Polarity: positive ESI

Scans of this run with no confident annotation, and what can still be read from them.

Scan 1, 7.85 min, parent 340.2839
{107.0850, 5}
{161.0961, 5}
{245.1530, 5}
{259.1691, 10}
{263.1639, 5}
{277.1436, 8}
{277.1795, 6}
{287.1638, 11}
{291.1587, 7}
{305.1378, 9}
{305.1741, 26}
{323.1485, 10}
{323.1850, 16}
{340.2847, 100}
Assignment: Small ions: 107.0850 C8H11+. Formula: undetermined. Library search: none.

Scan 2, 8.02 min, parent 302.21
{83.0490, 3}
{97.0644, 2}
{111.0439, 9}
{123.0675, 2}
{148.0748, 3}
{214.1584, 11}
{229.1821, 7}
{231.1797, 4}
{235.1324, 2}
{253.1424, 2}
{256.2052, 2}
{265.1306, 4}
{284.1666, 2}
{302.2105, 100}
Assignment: Small ions: 111.0439 C6H7O2+, 97.0644 C6H9O+, 83.0490 C5H7O+. Formula: undetermined. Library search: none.

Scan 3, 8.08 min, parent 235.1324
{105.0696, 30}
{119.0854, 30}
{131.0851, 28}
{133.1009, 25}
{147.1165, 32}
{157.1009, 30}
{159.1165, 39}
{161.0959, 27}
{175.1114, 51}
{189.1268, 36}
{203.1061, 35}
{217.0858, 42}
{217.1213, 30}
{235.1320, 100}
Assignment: Small ions: 159.1165 C12H15+, 157.1009 C12H13+, 147.1165 C11H15+, 131.0851 C10H11+, 119.0854 C9H11+, 105.0696 C8H9+. Formula: undetermined. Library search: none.

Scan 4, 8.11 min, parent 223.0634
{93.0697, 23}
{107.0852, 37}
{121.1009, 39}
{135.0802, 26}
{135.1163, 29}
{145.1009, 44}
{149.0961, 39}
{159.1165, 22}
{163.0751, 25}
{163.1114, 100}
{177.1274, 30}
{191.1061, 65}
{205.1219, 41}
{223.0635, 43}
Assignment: Small ions: 135.0802 C9H11O+, 107.0852 C8H11+, 93.0697 C7H9+. Formula: undetermined. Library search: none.

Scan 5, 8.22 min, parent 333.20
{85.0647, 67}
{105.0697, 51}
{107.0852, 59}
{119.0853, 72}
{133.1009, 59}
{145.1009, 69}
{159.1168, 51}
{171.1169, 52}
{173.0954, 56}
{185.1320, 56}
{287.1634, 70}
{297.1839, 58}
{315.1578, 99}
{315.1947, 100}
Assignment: Probably not a sample metabolite as such: calcium adduct ion, CaC15H35NO2S+.

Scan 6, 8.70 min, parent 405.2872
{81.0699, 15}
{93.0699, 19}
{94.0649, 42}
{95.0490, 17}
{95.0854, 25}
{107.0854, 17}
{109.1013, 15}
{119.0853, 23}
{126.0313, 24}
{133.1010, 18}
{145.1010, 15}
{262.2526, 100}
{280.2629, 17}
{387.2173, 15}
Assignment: Small ions: 119.0853 C9H11+, 109.1013 C8H13+, 107.0854 C8H11+, 95.0854 C7H11+, 95.0490 C6H7O+, 94.0649 C6H8N+, 93.0699 C7H9+, 81.0699 C6H9+. Formula: undetermined. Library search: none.

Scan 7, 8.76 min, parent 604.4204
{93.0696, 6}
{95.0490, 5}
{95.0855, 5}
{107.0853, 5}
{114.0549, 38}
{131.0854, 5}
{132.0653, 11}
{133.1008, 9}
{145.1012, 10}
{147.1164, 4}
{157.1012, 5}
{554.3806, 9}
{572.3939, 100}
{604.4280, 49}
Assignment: Small ions: 132.0653 C5H10NO3+, 131.0854 C10H11+, 114.0549 C5H8NO2+, 107.0853 C8H11+, 95.0855 C7H11+, 93.0696 C7H9+. Formula: undetermined. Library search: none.

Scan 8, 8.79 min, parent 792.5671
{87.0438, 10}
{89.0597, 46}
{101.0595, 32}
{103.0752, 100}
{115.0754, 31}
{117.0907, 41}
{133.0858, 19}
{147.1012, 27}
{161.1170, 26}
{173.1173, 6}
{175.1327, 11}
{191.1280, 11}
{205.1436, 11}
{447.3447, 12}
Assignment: Small ions: 173.1173 C9H17O3+, 161.1170 C8H17O3+, 147.1012 C7H15O3+, 117.0907 C6H13O2+, 115.0754 C6H11O2+, 103.0752 C5H11O2+, 101.0595 C5H9O2+, 89.0597 C4H9O2+, 87.0438 C4H7O2+. Formula: undetermined. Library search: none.

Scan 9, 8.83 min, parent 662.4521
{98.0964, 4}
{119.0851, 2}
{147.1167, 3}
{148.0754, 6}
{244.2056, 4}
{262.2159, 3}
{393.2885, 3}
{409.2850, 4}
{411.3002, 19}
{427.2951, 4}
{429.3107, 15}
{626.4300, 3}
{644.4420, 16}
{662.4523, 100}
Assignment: Small ions: 147.1167 C11H15+, 119.0851 C9H11+, 98.0964 C6H12N+. Formula: undetermined. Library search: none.

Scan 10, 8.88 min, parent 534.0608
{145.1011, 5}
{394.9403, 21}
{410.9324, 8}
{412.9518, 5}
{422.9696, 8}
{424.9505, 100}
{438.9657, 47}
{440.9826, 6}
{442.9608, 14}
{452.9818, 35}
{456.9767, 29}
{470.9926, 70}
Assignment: Likely inorganic or metal-containing ion.

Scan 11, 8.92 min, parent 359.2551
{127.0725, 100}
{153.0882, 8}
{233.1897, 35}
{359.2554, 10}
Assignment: Formula: undetermined. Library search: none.

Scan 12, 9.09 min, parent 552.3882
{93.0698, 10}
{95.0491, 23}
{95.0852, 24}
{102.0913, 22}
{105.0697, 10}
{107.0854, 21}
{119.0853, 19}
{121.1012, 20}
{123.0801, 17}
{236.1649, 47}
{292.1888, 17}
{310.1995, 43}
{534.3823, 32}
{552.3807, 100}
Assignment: Small ions: 123.0801 C8H11O+, 121.1012 C9H13+, 119.0853 C9H11+, 107.0854 C8H11+, 105.0697 C8H9+, 102.0913 C5H12NO+, 95.0852 C7H11+, 95.0491 C6H7O+, 93.0698 C7H9+. Formula: undetermined. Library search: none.

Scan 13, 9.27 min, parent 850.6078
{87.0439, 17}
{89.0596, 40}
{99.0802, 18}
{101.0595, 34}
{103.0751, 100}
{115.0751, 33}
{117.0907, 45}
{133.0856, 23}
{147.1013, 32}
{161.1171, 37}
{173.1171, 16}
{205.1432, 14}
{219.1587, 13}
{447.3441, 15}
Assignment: Small ions: 173.1171 C9H17O3+, 161.1171 C8H17O3+, 147.1013 C7H15O3+, 117.0907 C6H13O2+, 115.0751 C6H11O2+, 103.0751 C5H11O2+, 101.0595 C5H9O2+, 99.0802 C6H11O+, 89.0596 C4H9O2+, 87.0439 C4H7O2+. Formula: undetermined. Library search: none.

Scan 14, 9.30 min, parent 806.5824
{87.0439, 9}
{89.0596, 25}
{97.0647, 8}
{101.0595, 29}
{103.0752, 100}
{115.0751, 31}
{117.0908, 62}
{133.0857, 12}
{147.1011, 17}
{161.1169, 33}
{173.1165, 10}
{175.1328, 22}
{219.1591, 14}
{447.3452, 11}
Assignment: Small ions: 173.1165 C9H17O3+, 161.1169 C8H17O3+, 147.1011 C7H15O3+, 117.0908 C6H13O2+, 115.0751 C6H11O2+, 103.0752 C5H11O2+, 101.0595 C5H9O2+, 97.0647 C6H9O+, 89.0596 C4H9O2+, 87.0439 C4H7O2+. Formula: undetermined. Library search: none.

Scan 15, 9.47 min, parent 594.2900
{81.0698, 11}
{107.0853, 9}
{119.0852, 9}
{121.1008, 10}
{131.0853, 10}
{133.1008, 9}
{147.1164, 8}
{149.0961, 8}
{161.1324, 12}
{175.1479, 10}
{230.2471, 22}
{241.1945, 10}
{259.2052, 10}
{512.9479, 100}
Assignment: Small ions: 161.1324 C12H17+, 149.0961 C10H13O+, 147.1164 C11H15+, 131.0853 C10H11+, 121.1008 C9H13+, 119.0852 C9H11+, 107.0853 C8H11+, 81.0698 C6H9+. Formula: undetermined. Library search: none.

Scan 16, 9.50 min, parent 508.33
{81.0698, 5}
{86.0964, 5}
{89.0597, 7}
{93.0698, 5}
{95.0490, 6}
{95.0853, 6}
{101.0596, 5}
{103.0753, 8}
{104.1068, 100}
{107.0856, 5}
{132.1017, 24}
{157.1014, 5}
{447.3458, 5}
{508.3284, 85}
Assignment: Small ions: 132.1017 C6H14NO2+, 107.0856 C8H11+, 104.1068 C5H14NO+, 103.0753 C5H11O2+, 95.0853 C7H11+, 95.0490 C6H7O+, 93.0698 C7H9+, 89.0597 C4H9O2+, 86.0964 C5H12N+. Formula: undetermined. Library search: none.

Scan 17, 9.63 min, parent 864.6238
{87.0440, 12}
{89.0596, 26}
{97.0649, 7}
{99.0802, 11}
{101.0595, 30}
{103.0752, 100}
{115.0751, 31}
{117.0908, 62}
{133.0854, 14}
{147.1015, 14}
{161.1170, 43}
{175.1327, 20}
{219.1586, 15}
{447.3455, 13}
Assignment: Small ions: 161.1170 C8H17O3+, 147.1015 C7H15O3+, 117.0908 C6H13O2+, 115.0751 C6H11O2+, 103.0752 C5H11O2+, 101.0595 C5H9O2+, 99.0802 C6H11O+, 97.0649 C6H9O+, 89.0596 C4H9O2+, 87.0440 C4H7O2+. Formula: undetermined. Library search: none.

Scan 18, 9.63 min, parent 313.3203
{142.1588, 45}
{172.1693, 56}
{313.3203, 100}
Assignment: Small ions: 172.1693 C10H22NO+, 142.1588 C9H20N+. Formula: undetermined. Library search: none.

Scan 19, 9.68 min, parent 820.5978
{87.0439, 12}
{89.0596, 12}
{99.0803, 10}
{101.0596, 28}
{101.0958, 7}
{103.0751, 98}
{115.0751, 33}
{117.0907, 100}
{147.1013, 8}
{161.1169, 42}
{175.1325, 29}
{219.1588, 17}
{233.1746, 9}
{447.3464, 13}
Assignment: Small ions: 161.1169 C8H17O3+, 147.1013 C7H15O3+, 117.0907 C6H13O2+, 115.0751 C6H11O2+, 103.0751 C5H11O2+, 101.0958 C6H13O+, 101.0596 C5H9O2+, 99.0803 C6H11O+, 89.0596 C4H9O2+, 87.0439 C4H7O2+. Formula: undetermined. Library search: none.

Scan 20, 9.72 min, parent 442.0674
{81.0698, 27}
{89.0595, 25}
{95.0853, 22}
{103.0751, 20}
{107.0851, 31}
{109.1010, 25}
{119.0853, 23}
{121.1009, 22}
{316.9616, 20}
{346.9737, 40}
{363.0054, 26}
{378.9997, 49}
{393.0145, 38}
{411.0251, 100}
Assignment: Small ions: 121.1009 C9H13+, 119.0853 C9H11+, 109.1010 C8H13+, 107.0851 C8H11+, 103.0751 C5H11O2+, 95.0853 C7H11+, 89.0595 C4H9O2+, 81.0698 C6H9+. Formula: undetermined. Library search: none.

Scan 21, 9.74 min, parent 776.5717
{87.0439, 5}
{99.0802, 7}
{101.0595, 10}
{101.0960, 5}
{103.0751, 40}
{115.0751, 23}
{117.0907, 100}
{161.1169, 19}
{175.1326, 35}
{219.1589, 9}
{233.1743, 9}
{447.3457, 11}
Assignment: Small ions: 161.1169 C8H17O3+, 117.0907 C6H13O2+, 115.0751 C6H11O2+, 103.0751 C5H11O2+, 101.0960 C6H13O+, 101.0595 C5H9O2+, 99.0802 C6H11O+, 87.0439 C4H7O2+. Formula: undetermined. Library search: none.

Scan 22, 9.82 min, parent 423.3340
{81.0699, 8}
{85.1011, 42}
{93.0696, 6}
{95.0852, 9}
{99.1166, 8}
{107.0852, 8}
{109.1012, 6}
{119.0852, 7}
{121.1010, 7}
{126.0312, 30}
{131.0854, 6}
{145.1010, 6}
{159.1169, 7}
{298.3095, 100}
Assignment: Small ions: 159.1169 C12H15+, 131.0854 C10H11+, 121.1010 C9H13+, 119.0852 C9H11+, 109.1012 C8H13+, 107.0852 C8H11+, 99.1166 C7H15+, 95.0852 C7H11+, 93.0696 C7H9+, 85.1011 C6H13+, 81.0699 C6H9+. Formula: undetermined. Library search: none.

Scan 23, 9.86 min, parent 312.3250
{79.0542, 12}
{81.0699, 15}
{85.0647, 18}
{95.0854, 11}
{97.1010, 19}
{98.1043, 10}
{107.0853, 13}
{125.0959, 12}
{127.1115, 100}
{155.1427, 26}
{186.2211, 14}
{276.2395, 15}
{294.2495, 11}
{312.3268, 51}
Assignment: Small ions: 155.1427 C10H19O+, 127.1115 C8H15O+, 107.0853 C8H11+, 97.1010 C7H13+, 95.0854 C7H11+, 85.0647 C5H9O+, 81.0699 C6H9+, 79.0542 C6H7+. Formula: undetermined. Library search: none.

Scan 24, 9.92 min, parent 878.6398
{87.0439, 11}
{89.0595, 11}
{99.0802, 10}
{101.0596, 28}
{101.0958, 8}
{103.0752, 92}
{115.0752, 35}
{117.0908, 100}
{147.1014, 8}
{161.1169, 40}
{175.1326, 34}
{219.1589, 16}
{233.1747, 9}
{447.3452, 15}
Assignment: Small ions: 161.1169 C8H17O3+, 147.1014 C7H15O3+, 117.0908 C6H13O2+, 115.0752 C6H11O2+, 103.0752 C5H11O2+, 101.0958 C6H13O+, 101.0596 C5H9O2+, 99.0802 C6H11O+, 89.0595 C4H9O2+, 87.0439 C4H7O2+. Formula: undetermined. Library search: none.

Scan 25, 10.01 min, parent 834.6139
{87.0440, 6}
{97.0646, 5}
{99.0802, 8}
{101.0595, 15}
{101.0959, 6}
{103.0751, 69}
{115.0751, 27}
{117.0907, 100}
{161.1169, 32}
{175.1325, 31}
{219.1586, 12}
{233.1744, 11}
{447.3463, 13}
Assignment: Small ions: 161.1169 C8H17O3+, 117.0907 C6H13O2+, 115.0751 C6H11O2+, 103.0751 C5H11O2+, 101.0959 C6H13O+, 101.0595 C5H9O2+, 99.0802 C6H11O+, 87.0440 C4H7O2+. Formula: undetermined. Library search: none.

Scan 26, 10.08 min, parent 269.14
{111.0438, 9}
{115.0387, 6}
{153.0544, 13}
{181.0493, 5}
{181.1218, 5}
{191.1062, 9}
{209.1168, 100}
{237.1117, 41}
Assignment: Small ions: 153.0544 C8H9O3+, 115.0387 C5H7O3+, 111.0438 C6H7O2+. Formula: undetermined. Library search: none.

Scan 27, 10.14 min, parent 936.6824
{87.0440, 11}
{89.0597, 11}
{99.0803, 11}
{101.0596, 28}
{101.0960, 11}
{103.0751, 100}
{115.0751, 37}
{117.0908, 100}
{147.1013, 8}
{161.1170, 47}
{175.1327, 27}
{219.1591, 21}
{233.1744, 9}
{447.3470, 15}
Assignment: Small ions: 161.1170 C8H17O3+, 147.1013 C7H15O3+, 117.0908 C6H13O2+, 115.0751 C6H11O2+, 103.0751 C5H11O2+, 101.0960 C6H13O+, 101.0596 C5H9O2+, 99.0803 C6H11O+, 89.0597 C4H9O2+, 87.0440 C4H7O2+. Formula: undetermined. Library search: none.

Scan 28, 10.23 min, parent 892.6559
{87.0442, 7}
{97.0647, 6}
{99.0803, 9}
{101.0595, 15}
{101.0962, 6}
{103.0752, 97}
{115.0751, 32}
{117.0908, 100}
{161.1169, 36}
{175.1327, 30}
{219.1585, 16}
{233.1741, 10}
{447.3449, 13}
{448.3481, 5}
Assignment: Small ions: 161.1169 C8H17O3+, 117.0908 C6H13O2+, 115.0751 C6H11O2+, 103.0752 C5H11O2+, 101.0962 C6H13O+, 101.0595 C5H9O2+, 99.0803 C6H11O+, 97.0647 C6H9O+, 87.0442 C4H7O2+. Formula: undetermined. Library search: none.

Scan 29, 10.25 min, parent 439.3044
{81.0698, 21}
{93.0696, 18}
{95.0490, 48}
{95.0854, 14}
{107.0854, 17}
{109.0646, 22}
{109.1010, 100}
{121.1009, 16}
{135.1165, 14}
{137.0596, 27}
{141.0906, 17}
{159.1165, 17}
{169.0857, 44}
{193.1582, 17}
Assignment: Small ions: 169.0857 C9H13O3+, 159.1165 C12H15+, 141.0906 C8H13O2+, 137.0596 C8H9O2+, 135.1165 C10H15+, 121.1009 C9H13+, 109.1010 C8H13+, 109.0646 C7H9O+, 107.0854 C8H11+, 95.0854 C7H11+, 95.0490 C6H7O+, 93.0696 C7H9+, 81.0698 C6H9+. Formula: undetermined. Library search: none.
